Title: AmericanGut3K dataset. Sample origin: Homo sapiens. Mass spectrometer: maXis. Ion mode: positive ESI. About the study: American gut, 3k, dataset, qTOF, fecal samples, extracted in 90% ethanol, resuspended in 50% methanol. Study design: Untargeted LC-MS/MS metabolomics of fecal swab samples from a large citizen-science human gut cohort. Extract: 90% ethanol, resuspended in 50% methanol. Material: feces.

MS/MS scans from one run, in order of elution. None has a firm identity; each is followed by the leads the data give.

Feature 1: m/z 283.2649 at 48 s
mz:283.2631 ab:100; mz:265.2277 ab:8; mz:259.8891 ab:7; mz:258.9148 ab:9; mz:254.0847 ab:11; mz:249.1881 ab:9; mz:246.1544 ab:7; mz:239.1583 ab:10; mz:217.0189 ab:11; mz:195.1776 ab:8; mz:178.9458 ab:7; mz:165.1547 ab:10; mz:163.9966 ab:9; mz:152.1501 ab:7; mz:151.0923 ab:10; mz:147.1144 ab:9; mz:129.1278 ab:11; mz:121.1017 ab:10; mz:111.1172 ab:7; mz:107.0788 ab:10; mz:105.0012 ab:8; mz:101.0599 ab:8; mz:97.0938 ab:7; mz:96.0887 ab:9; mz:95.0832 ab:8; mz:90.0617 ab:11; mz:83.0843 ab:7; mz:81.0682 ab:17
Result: Tentative composition C18H35O2+. This spectrum alone may not be enough to confirm it.

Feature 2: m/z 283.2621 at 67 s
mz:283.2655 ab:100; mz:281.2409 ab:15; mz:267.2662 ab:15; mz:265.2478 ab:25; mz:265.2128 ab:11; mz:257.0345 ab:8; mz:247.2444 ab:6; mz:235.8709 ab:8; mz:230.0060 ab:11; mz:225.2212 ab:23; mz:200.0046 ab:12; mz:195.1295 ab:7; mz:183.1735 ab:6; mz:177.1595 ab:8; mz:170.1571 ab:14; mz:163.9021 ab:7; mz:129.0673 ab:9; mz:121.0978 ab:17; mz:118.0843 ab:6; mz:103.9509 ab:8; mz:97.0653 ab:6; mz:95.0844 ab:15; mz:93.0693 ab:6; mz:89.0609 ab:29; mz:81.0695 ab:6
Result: Low-mass fragments fit 97.0653 C6H9O+, 81.0695 C6H9+. Formula: undetermined. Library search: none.

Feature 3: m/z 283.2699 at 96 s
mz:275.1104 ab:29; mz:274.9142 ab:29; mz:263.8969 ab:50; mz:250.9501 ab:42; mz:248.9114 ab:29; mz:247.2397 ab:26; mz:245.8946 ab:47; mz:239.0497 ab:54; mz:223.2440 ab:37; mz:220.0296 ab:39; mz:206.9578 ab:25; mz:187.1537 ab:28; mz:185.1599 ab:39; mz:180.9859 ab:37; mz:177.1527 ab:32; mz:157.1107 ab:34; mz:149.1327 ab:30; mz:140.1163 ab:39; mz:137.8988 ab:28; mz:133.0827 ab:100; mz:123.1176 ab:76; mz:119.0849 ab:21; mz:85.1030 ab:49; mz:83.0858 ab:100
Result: Low-mass fragments fit 83.0858 C6H11+. Formula: undetermined. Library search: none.

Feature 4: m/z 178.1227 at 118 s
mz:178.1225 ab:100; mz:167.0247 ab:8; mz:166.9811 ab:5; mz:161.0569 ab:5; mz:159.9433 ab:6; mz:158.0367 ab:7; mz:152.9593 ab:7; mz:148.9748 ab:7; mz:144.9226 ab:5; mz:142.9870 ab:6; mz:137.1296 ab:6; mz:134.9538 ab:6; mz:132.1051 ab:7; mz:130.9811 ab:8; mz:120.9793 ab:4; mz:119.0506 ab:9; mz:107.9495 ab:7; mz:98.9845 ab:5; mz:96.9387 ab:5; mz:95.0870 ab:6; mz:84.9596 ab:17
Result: Tentative composition C11H16NO+. A better scan would help confirm this.

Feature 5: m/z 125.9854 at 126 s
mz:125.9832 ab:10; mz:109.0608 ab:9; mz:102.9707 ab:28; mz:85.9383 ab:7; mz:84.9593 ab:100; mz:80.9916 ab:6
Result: Probably not a sample metabolite as such: calcium adduct ion, CaC3H4NO2+. A better scan would help confirm this.

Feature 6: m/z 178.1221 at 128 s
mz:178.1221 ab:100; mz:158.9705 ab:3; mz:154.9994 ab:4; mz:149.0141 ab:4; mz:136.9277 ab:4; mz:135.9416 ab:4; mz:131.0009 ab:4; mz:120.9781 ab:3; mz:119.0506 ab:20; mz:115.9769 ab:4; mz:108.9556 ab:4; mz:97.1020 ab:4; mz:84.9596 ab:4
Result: Tentative composition C11H16NO+.

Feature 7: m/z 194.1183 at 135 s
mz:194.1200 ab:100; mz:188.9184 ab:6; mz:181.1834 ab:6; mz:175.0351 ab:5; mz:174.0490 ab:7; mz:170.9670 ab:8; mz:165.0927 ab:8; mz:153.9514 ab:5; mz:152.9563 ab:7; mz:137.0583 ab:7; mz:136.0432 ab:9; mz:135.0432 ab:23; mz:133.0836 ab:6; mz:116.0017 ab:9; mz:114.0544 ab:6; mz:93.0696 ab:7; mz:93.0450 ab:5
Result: Low-mass fragments fit 114.0544 C5H8NO2+, 93.0696 C7H9+. Formula: undetermined. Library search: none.

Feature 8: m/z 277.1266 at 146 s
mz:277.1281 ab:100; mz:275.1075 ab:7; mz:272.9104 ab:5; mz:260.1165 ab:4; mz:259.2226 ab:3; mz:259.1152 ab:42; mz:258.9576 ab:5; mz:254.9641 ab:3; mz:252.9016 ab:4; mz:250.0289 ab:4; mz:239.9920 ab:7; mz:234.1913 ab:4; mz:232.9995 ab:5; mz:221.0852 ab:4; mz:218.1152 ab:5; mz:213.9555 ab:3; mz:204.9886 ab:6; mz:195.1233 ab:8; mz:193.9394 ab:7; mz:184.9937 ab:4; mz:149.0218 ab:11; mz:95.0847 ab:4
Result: Losses from the precursor: H2O to 259.1152. Low-mass fragments fit 95.0847 C7H11+. Ranked ion formulas (unconfirmed): C11H18N4NaO3+ (34% of fragment height). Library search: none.
